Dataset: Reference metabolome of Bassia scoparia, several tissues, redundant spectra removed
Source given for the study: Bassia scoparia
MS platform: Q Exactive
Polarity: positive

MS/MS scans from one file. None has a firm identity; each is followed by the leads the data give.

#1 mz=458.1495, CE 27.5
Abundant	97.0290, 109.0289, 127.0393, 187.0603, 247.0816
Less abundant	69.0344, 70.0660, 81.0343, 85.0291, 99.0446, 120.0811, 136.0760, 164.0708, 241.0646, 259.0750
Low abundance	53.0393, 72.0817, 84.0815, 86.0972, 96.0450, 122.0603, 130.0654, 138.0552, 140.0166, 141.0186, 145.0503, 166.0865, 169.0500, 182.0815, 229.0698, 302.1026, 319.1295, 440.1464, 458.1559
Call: By mass alone: 127.0393 C6H7O3+, 109.0289 C6H5O2+, 97.0290 C5H5O2+. Formula: undetermined. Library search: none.

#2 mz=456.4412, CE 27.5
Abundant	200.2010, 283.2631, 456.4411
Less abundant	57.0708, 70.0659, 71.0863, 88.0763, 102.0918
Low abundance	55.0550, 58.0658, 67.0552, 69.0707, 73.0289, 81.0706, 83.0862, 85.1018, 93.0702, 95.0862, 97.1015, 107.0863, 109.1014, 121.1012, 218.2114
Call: Fragment formulas: 283.2631 C18H35O2+, 200.2010 C12H26NO+. Ion formula probably C28H58NO3+.

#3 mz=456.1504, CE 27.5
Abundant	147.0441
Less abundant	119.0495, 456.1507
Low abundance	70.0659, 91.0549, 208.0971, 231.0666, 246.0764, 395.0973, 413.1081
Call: Peaks explained: 147.0441 C9H7O2+, 119.0495 C8H7O+, 91.0549 C7H7+. Ion formula probably C20H26NO11+.
